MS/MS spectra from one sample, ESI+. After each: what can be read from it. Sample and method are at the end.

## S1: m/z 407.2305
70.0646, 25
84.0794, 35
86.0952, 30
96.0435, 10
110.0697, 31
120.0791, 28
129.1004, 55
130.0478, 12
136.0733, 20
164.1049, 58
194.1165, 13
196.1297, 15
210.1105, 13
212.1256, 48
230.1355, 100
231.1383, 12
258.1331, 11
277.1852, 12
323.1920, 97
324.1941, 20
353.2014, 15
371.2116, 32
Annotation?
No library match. No confident formula. Neutral losses: 2 H2O to 371.2116. By mass alone: 86.0952 C5H12N+, 84.0794 C5H10N+, 70.0646 C4H8N+. Commonly read as 86.0952 (leucine or isoleucine immonium), 84.0794 (lysine or pipecolate immonium), 70.0646 (proline immonium), though other structures fit. RT = 2.7 min

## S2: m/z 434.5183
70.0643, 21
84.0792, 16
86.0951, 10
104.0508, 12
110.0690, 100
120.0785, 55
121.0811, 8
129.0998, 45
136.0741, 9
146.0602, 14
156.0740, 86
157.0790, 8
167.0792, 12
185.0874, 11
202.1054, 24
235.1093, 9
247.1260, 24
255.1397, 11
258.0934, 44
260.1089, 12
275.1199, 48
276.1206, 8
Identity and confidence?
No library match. No confident formula. By mass alone: 86.0951 C5H12N+, 70.0643 C4H8N+. Commonly read as 70.0643 (proline immonium), though other structures fit. RT = 2.7 min

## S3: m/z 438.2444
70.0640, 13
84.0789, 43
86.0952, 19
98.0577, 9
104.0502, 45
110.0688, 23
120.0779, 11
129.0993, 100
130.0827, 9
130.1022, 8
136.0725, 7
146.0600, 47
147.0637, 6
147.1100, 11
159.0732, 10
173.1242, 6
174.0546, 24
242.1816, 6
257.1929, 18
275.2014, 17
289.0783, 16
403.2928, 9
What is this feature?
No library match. No confident formula. By mass alone: 104.0502 C7H6N+, 86.0952 C5H12N+, 70.0640 C4H8N+. Commonly read as 86.0952 (leucine or isoleucine immonium), though other structures fit. RT = 2.7 min

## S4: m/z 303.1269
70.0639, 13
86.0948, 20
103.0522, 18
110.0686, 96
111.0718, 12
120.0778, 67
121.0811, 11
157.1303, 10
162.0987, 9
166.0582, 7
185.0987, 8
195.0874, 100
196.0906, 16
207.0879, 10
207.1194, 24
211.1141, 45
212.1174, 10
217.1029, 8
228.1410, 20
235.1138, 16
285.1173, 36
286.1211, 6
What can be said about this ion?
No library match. No confident formula. Neutral losses: H2O to 285.1173. By mass alone: 70.0639 C4H8N+. RT = 2.7 min

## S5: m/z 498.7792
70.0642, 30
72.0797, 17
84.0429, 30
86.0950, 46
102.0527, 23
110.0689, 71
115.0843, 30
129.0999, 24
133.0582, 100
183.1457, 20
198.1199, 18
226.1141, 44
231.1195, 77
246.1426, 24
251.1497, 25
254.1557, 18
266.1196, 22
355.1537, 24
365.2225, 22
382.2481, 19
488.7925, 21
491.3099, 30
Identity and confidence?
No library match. No confident formula. By mass alone: 72.0797 C4H10N+, 70.0642 C4H8N+. Commonly read as 70.0642 (proline immonium), though other structures fit. RT = 2.7 min

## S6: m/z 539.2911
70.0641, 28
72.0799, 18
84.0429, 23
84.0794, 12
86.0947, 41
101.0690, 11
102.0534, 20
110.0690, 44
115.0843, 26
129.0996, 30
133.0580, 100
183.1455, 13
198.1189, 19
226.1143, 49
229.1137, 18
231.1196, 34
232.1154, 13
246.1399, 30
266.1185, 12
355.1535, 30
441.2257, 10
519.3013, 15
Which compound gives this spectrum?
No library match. No confident formula. By mass alone: 84.0794 C5H10N+, 72.0799 C4H10N+, 70.0641 C4H8N+. Commonly read as 70.0641 (proline immonium), though other structures fit. RT = 2.7 min

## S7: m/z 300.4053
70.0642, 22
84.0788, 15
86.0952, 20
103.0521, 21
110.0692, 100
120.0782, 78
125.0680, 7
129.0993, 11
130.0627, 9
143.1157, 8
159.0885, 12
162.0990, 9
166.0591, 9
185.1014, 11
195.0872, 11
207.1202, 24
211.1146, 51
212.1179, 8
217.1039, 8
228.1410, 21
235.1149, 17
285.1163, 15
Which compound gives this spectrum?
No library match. No confident formula. By mass alone: 86.0952 C5H12N+, 70.0642 C4H8N+. Commonly read as 86.0952 (leucine or isoleucine immonium), 70.0642 (proline immonium), though other structures fit. RT = 2.7 min

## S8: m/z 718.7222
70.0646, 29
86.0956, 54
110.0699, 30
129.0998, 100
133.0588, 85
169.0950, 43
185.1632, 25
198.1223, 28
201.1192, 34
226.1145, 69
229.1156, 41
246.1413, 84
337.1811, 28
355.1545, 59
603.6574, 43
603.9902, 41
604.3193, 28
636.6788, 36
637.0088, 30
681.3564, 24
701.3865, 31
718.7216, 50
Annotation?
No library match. No confident formula. By mass alone: 86.0956 C5H12N+, 70.0646 C4H8N+. Commonly read as 86.0956 (leucine or isoleucine immonium), 70.0646 (proline immonium), though other structures fit. RT = 2.8 min

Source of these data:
Source given for the study: food metagenome
Mass spectrometer: maXis
Preparation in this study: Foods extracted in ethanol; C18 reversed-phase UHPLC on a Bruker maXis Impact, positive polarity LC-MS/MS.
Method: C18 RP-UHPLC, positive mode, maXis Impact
Extract: ethanol
Material: food
Dose: 1x dilution
Data set: FOOD Project - Plate 1
Tags: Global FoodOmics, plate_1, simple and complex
